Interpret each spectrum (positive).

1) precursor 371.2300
89.060[999] [C4H9O2+]  133.086[559] [C6H13O3+]  91.058[180]  140.068[171]  73.029[160] [C3H5O2+]  177.112[159] [C8H17O4+ (loss of C8H18O5)]  327.201[139] [C14H31O8+ (loss of C2H4O)]  87.044[88] [C4H7O2+]  285.010[81]  73.047[75]  118.086[46]  183.052[39]  182.043[35]  355.071[31]  85.029[26]  237.263[21]  224.935[21]  118.885[20]
ID: [M+H]+ of C16H34O9; best candidate, uncertain: Octaethylene glycol, OCCOCCOCCOCCOCCOCCOCCOCCO. Likely class: Organooxygen compounds. (p = 0.51). tR 1.1 min.
Possible structures for C16H34O9 [M+H]+ (probability): Octaethylene glycol, OCCOCCOCCOCCOCCOCCOCCOCCO (51%); other (49%)

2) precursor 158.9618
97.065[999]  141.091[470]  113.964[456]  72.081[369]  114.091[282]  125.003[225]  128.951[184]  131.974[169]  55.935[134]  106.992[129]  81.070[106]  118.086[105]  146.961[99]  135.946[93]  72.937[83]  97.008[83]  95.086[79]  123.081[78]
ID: Reads as iron adduct ion (FeC3H5NO3+). A better scan would help confirm this. (p = 0.95). tR 1.2 min.

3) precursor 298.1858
253.128[999] [C10H21O7+ (loss of C2H7N)]  136.062[802]  103.039[782] [C4H7O3+ (loss of C8H21NO4)]  87.044[750] [C4H7O2+]  133.086[528] [C6H13O3+ (loss of C6H15NO4)]  207.123[503] [C9H19O5+ (loss of C3H9NO2)]  280.118[463]  89.060[422] [C4H9O2+]  105.070[367] [C8H9+ (loss of C4H19NO7)]  235.118[326] [C10H19O6+ (loss of C2H9NO)]  121.086[279] [C5H13O3+ (loss of C7H15NO4)]  131.070[239] [C6H11O3+ (loss of C6H17NO4)]  262.108[203]  147.066[152] [C6H11O4+ (loss of C6H17NO3)]  140.068[131]  254.132[121]  175.096[99]  81.070[93] [C6H9+]
ID: Likely formula C12H24O7 ([M+NH4]+, ion C12H28NO7+). A better scan would help confirm this. (p = 0.89). tR 1.2 min.
Possible structures for C12H24O7 [M+NH4]+ (probability): CCOC(=O)COCCOCCOCCOCCO (43%); other (57%)

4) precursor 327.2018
89.060[999] [C4H9O2+]  133.086[607] [C6H13O3+ (loss of C8H18O5)]  283.174[154] [C12H27O7+ (loss of C2H4O)]  177.113[144] [C8H17O4+ (loss of C6H14O4)]  73.029[121] [C3H5O2+]  87.044[90] [C4H7O2+]  327.199[75] [C14H31O8+ (precursor)]  85.029[54] [C4H5O2+]  90.063[24]  134.089[20]  98.984[16]  195.122[16]  107.086[15]  239.148[14]  284.177[13]  202.084[13]  107.070[12]  70.065[12]
ID: [M+H]+ of C14H30O8; best candidate, uncertain: heptaethylene glycol, OCCOCCOCCOCCOCCOCCOCCO. (p = 0.59). tR 1.2 min.
Possible structures for C14H30O8 [M+H]+ (probability): heptaethylene glycol, OCCOCCOCCOCCOCCOCCOCCO (59%); other (41%)

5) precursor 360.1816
163.076[999] [C10H11O2+ (loss of C10H15NO3)]  105.034[367] [C7H5O+]  196.097[290] [C10H14NO3+ (loss of C10H12O2)]  117.070[217] [C9H9+]  93.070[188] [C7H9+]  145.065[180] [C10H9O+]  79.054[178] [C6H7+]  203.054[170]  149.060[162] [C9H9O2+]  164.079[142]  91.054[141] [C7H7+]  121.065[124] [C8H9O+]  135.080[64] [C9H11O+]  85.029[57] [C4H5O2+]  200.128[50] [C10H18NO3+ (loss of C10H8O2)]  133.065[44] [C9H9O+]  238.109[44]  107.086[39]
ID: Likely formula C20H25NO5 ([M+H]+, ion C20H26NO5+). (p = 0.70). tR 1.2 min.
Possible structures for C20H25NO5 [M+H]+ (probability): COC(=O)C1=COC(OC(=O)NCCc2ccccc2)C2C(C)CCC12 (7%); COC(=O)C1=COC(OC(=O)N(C)Cc2ccccc2)C2C(C)CCC12 (3%); other (90%)

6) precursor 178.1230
178.123[999] [C11H16NO+ (precursor)]  119.049[409] [C8H7O+ (loss of C3H9N)]  105.070[233] [C8H9+ (loss of C3H7NO)]  58.066[177] [C3H8N+ (loss of C8H8O)]  149.012[131]  91.054[104] [C7H7+ (loss of C4H9NO)]  73.029[102]  136.076[70] [C8H10NO+ (loss of C3H6)]  128.951[55]  146.962[40]  167.023[39]  120.053[37]  56.965[33]  131.002[33]  105.034[30] [C7H5O+ (loss of C4H11N)]  142.095[30]  135.946[26]  153.956[21]
ID: [M]+ of C11H16NO; a weak lead is trimethyl(phenacyl)azanium, C[N+](C)(C)CC(=O)c1ccccc1 or something close to it. (p = 0.51). tR 1.2 min.
Possible structures for C11H16NO [M]+ (probability): trimethyl(phenacyl)azanium, C[N+](C)(C)CC(=O)c1ccccc1 (25%); other (75%)

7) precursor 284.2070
89.060[999] [C4H9O2+ (loss of C8H21NO4)]  239.149[966] [C10H23O6+ (loss of C2H7N)]  133.086[679] [C6H13O3+ (loss of C6H17NO3)]  266.139[418]  103.039[148] [C4H7O3+ (loss of C8H23NO3)]  105.070[130] [C8H9+ (loss of C4H21NO6)]  240.152[114]  177.112[113]  121.065[113] [C8H9O+ (loss of C4H21NO5)]  267.141[73]  87.044[61] [C4H7O2+ (loss of C8H23NO4)]  221.102[61]  103.076[58] [C5H11O2+ (loss of C7H19NO4)]  73.029[57] [C3H5O2+]  134.098[56]  248.128[48]  151.097[47] [C6H15O4+ (loss of C6H15NO2)]  138.091[39]
ID: [M+NH4]+ of C12H26O6; best candidate, uncertain: 3,6,9,12,15-Pentaoxaheptadecan-1-ol, CCOCCOCCOCCOCCOCCO. Likely class: Organooxygen compounds. (p = 0.52). tR 1.2 min.
Possible structures for C12H26O6 [M+NH4]+ (probability): 3,6,9,12,15-Pentaoxaheptadecan-1-ol, CCOCCOCCOCCOCCOCCO (52%); other (48%)

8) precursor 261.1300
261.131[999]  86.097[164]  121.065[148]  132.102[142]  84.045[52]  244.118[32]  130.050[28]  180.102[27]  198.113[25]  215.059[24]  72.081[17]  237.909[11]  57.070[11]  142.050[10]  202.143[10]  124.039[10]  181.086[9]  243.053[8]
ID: Low-mass fragments fit 57.070 C4H9+. Formula: undetermined. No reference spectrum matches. tR 1.2 min.

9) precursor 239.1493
89.060[999] [C4H9O2+ (loss of C6H14O4)]  133.086[421] [C6H13O3+ (loss of C4H10O3)]  163.076[207]  105.034[203] [C7H5O+ (loss of C3H18O5)]  195.123[139] [C8H19O5+ (loss of C2H4O)]  59.050[104] [C3H7O+ (loss of C7H16O5)]  239.149[70] [C10H23O6+ (precursor)]  73.029[53] [C3H5O2+ (loss of C7H18O4)]  90.063[42]  177.113[37]  151.097[36]  107.071[29]  134.089[27]  149.060[24]  87.044[23]  164.079[21]  105.070[20]  106.037[19]
ID: [M+H]+ of C10H22O6; probably pentaethylene glycol, OCCOCCOCCOCCOCCO or a near isomer. (p = 0.74). tR 1.2 min.
Possible structures for C10H22O6 [M+H]+ (probability): pentaethylene glycol, OCCOCCOCCOCCOCCO (46%); other (54%)

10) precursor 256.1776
89.060[999] [C4H9O2+ from *CCOCCO]  140.068[839]  239.149[679] [C10H23O6+ (loss of NH3)]  133.086[666] [C6H13O3+ from *CCOCCOCCO]  238.157[143]  237.132[113]  177.113[108] [C8H17O4+ from *CCOCCOCCOCCO]  149.060[102]  213.923[102]  232.928[91]  239.127[75]  123.055[71]  237.159[64]  121.065[45] [C8H9O+ (loss of C2H17NO5)]  151.097[44] [C6H15O4+ from *OCCOCCOCCO]  87.044[43] [C4H7O2+ (loss of C6H19NO4)]  123.081[41] [C8H11O+ (loss of C2H15NO5)]  69.070[37]
ID: Likely pentaethylene glycol, OCCOCCOCCOCCOCCO (C10H22O6, [M+NH4]+). Likely class: Organooxygen compounds. (p = 0.78). tR 1.2 min.
Possible structures for C10H22O6 [M+NH4]+ (probability): pentaethylene glycol, OCCOCCOCCOCCOCCO (78%); other (22%)

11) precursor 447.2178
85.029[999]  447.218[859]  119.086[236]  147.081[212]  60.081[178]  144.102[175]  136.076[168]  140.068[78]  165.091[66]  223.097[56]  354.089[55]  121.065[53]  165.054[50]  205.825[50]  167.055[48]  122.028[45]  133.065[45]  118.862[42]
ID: Low-mass fragments fit 144.102 C7H14NO2+, 136.076 C8H10NO+, 119.086 C9H11+, 85.029 C4H5O2+, 60.081 C3H10N+. Formula: undetermined. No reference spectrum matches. tR 1.3 min.

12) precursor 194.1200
194.118[999] [C11H16NO2+ (precursor)]  89.060[864]  135.044[490] [C8H7O2+ (loss of C3H9N)]  133.086[233]  149.012[196]  58.066[164] [C3H8N+ (loss of C8H8O2)]  164.985[125]  177.007[95]  105.070[86] [C8H9+ (loss of C3H7NO2)]  87.044[72] [C4H7O2+ (loss of C7H9N)]  131.002[62]  107.070[59]  167.023[46]  151.097[39]  136.048[36]  138.066[35]  170.973[34]  107.049[32]
ID: Likely formula C11H15NO2 ([M+H]+, ion C11H16NO2+). (p = 0.86). tR 1.3 min.

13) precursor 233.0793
121.065[999] [C8H9O+ (loss of C3H5NaO3)]  233.079[429] [C11H14NaO4+ (precursor)]  113.071[165]  112.040[141]  215.118[136]  122.068[102]  155.071[79] [C8H11O3+ (loss of C3H3NaO)]  72.081[76]  105.070[76] [C8H9+ (loss of C3H5NaO4)]  93.070[67] [C7H9+ (loss of C4H5NaO4)]  113.060[64] [C6H9O2+ (loss of C5H5NaO2)]  181.086[63] [C10H13O3+ (loss of CHNaO)]  199.096[60]  95.049[58] [C6H7O+ (loss of C5H7NaO3)]  210.951[58]  197.081[54] [C10H13O4+ (loss of CHNa)]  192.979[52]  99.044[31]
ID: Best ion formula, uncertain: C11H14NaO4+. A better scan would help confirm this. (p = 0.84). tR 1.3 min.

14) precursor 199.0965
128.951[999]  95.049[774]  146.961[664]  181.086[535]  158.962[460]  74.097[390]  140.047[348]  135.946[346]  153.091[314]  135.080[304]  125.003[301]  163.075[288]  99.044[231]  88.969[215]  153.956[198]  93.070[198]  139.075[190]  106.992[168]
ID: Composition C10H15O4+; not identified further. A better scan would help confirm this. Much of the strong signal is not assigned to this ion. tR 1.4 min.

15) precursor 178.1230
178.123[999] [C11H16NO+ (precursor)]  119.049[415] [C8H7O+ (loss of C3H9N)]  58.066[188] [C3H8N+ (loss of C8H8O)]  91.054[95] [C7H7+ (loss of C4H9NO)]  149.012[74]  105.070[73] [C8H9+ (loss of C3H7NO)]  73.029[66]  120.053[39]  128.951[28]  146.961[24]  105.034[21] [C7H5O+ (loss of C4H11N)]  131.002[21]  167.023[17]  56.965[15]  59.073[14]  135.945[12]  55.935[10]  146.097[10]
ID: Likely formula C11H16NO ([M]+, ion C11H16NO+). (p = 0.82). tR 1.4 min.
Possible structures for C11H16NO [M]+ (probability): trimethyl(phenacyl)azanium, C[N+](C)(C)CC(=O)c1ccccc1 (51%); other (49%)

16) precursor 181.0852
124.051[999]  181.085[788] [C10H13O3+ (precursor)]  121.065[541] [C8H9O+ (loss of C2H4O2)]  135.081[526] [C9H11O+ (loss of CH2O2)]  93.070[457] [C7H9+ (loss of C3H4O3)]  123.044[419] [C7H7O2+ (loss of C3H6O)]  111.968[382]  105.070[341] [C8H9+ (loss of C2H4O3)]  95.049[335] [C6H7O+ (loss of C4H6O2)]  163.076[325] [C10H11O2+ (loss of H2O)]  105.034[296] [C7H5O+ (loss of C3H8O2)]  107.086[261] [C8H11+ (loss of C2H2O3)]  99.044[242] [C5H7O2+ (loss of C5H6O)]  164.107[207]  139.076[194] [C8H11O2+ (loss of C2H2O)]  129.979[180]  157.974[154]  140.035[151]
ID: Composition C10H13O3+; not identified further. A better scan would help confirm this. (p = 0.95). tR 1.4 min.

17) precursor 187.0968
129.091[999] [C7H13O2+ (loss of C2H2O2)]  123.081[967] [C8H11O+ (loss of CH2O2 + H2O)]  155.034[436]  151.076[339] [C9H11O2+ (loss of 2 H2O)]  95.086[307] [C7H11+ (loss of C2H4O4)]  127.039[214] [C6H7O3+ (loss of C3H8O)]  81.070[179] [C6H9+ (loss of C3H6O4)]  141.091[161] [C8H13O2+ (loss of CH2O2)]  169.086[156] [C9H13O3+ (loss of H2O)]  84.045[135]  126.055[127]  187.097[108] [C9H15O4+ (precursor)]  105.070[106] [C8H9+ (loss of CH6O4)]  79.054[98] [C6H7+ (loss of C3H8O4)]  124.084[86]  141.055[85] [C7H9O3+ (loss of C2H6O)]  163.940[79]  55.935[62]
ID: Likely formula C9H14O4 ([M+H]+, ion C9H15O4+). (p = 0.85). tR 1.5 min.

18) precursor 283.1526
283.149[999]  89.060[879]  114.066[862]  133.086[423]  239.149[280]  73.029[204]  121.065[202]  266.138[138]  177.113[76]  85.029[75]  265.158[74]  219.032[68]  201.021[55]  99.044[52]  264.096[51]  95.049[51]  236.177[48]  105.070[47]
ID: Low-mass fragments fit 105.070 C8H9+, 89.060 C4H9O2+, 85.029 C4H5O2+, 73.029 C3H5O2+. Formula: undetermined. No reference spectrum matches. tR 1.7 min.

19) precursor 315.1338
102.091[999] [C5H12NO+]  194.058[383] [C10H10O4+•]  209.081[268] [C11H13O4+ (loss of C6H6N2)]  85.029[232] [C4H5O2+]  197.080[222] [C10H13O4+ (loss of C7H6N2)]  123.117[193] [C9H15+ (loss of C8H4N2O4)]  175.097[182]  263.091[156]  157.086[135] [C8H13O3+ (loss of C9H6N2O)]  256.117[119]  150.063[119]  149.060[112] [C9H9O2+ (loss of C8H10N2O2)]  167.071[99] [C9H11O3+ (loss of C8H8N2O)]  281.102[98]  182.057[88]  185.081[87] [C9H13O4+ (loss of C8H6N2)]  121.065[80] [C8H9O+ (loss of C9H10N2O3)]  227.092[78]
ID: Best ion formula, uncertain: C17H19N2O4+. (p = 0.53). tR 1.7 min.
Possible structures for C17H18N2O4 [M+H]+ (probability): O=C(NCC1CCCO1)c1c(O)n2c3c(cccc3c1=O)CC2 (19%); O=C(NCC1CCCO1)c1c(O)c2cccc3c2n(c1=O)CC3 (11%); other (70%)

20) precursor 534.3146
89.060[999] [C4H9O2+]  133.086[639] [C6H13O3+]  87.044[202] [C4H7O2+]  69.034[195] [C4H5O+]  177.113[156] [C8H17O4+]  162.113[156] [C7H16NO3+]  371.228[150] [C16H35O9+ (loss of C6H13NO4)]  129.055[144] [C6H9O3+]  70.066[132]  111.044[127] [C6H7O2+]  113.071[112]  85.029[67] [C4H5O2+]  73.029[65] [C3H5O2+]  167.071[62] [C9H11O3+]  83.049[61] [C5H7O+]  173.081[57] [C8H13O4+]  99.044[53] [C5H7O2+]  131.071[47] [C6H11O3+]
ID: Best ion formula, uncertain: C22H48NO13+. (p = 0.51). tR 1.9 min.

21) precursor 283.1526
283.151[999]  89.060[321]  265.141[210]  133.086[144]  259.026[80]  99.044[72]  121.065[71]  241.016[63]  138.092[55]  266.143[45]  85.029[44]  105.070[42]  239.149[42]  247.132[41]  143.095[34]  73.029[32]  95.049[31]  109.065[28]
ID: Precursor loses H2O to 265.141, 2 H2O to 247.132. Low-mass fragments fit 105.070 C8H9+, 89.060 C4H9O2+, 85.029 C4H5O2+, 73.029 C3H5O2+. Formula: undetermined. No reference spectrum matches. tR 1.9 min.

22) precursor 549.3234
335.237[999]  126.022[998] [C2H8NO3S+]  460.252[946] [C26H38NO4S+ (loss of H11NO4)]  89.060[660] [C4H9O2+]  478.263[487] [C26H40NO5S+ (loss of H9NO3)]  317.227[393] [C16H33N2O2S+]  133.086[319] [C6H13O3+]  461.255[303]  336.241[273]  208.064[261] [C7H14NO4S+]  227.143[201] [C16H19O+]  253.159[179]  209.133[177]  235.148[174]  496.273[168] [C26H42NO6S+ (loss of 2 H2O + NH3)]  157.101[154] [C12H13+]  479.266[152]  211.148[136] [C16H19+]
ID: Best ion formula, uncertain: C26H49N2O8S+. This ion alone may not settle the call. (p = 0.65). tR 2.3 min.

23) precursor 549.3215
89.060[999] [C4H9O2+]  126.022[857] [C2H8NO3S+]  335.237[813]  478.263[802] [C26H40NO5S+ (loss of H9NO3)]  460.252[609] [C26H38NO4S+ (loss of H11NO4)]  133.086[458] [C6H13O3+]  317.227[306] [C16H33N2O2S+]  353.248[287]  479.266[258]  496.273[219] [C26H42NO6S+ (loss of 2 H2O + NH3)]  208.064[192] [C7H14NO4S+]  336.241[191]  87.044[164] [C4H7O2+]  461.255[159]  227.143[137] [C16H19O+]  253.159[130]  514.283[120] [C26H44NO7S+ (loss of H2O + NH3)]  157.102[115] [C12H13+]
ID: Best ion formula, uncertain: C26H49N2O8S+. (p = 0.67). tR 2.4 min.
Possible structures for C26H45NO8S [M+NH4]+ (probability): CC(CCC(=O)NCCS(=O)(=O)O)C1CCC2C3C(O)CC4C(O)C(O)CCC4(C)C3CC(O)C12C (8%); CC(CCC(=O)NCCS(=O)(=O)O)C1CCC2(O)C3C(O)CC4CC(O)CC(O)C4(C)C3CCC12C (3%); other (89%)

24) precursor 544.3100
297.221[999] [C21H29O+]  315.232[775] [C21H31O2+]  89.060[656] [C4H9O2+]  133.086[288] [C6H13O3+]  279.211[270] [C21H27+]  298.224[240]  351.254[207] [C21H35O4+ (loss of C6H11NO6)]  316.236[168]  333.243[163] [C21H33O3+]  85.065[162] [C5H9O+]  95.086[159] [C7H11+]  141.019[149] [C6H5O4+]  126.022[142]  81.070[137] [C6H9+]  159.117[133] [C12H15+]  109.101[130] [C8H13+]  121.101[117] [C9H13+]  87.044[112] [C4H7O2+]
ID: Best ion formula, uncertain: C27H46NO10+. This ion alone may not settle the call. (p = 0.65). tR 2.5 min.

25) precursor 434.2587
159.102[999] [C8H15O3+]  95.086[629] [C7H11+]  81.070[470] [C6H9+]  141.091[394] [C8H13O2+]  137.133[278] [C10H17+]  160.105[83]  277.216[80] [C18H29O2+ (loss of C3H11NO4S)]  67.055[78] [C5H7+]  122.027[65] [C3H8NO2S+]  148.043[59] [C5H10NO2S+]  93.070[57] [C7H9+]  121.101[49] [C9H13+]  96.089[44]  416.248[43] [C21H38NO5S+ (loss of H2O)]  107.086[39]  79.055[39]  147.117[39]  109.101[38]
ID: Best ion formula, uncertain: C21H40NO6S+. (p = 0.78). tR 2.6 min.

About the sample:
Species: Homo sapiens
MS platform: Q Exactive
Study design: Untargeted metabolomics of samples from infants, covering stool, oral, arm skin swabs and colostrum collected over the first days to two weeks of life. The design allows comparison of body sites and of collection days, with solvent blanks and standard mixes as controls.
Material: feces
Time: day 7
Extract: ethanol-water (9:1)
Method: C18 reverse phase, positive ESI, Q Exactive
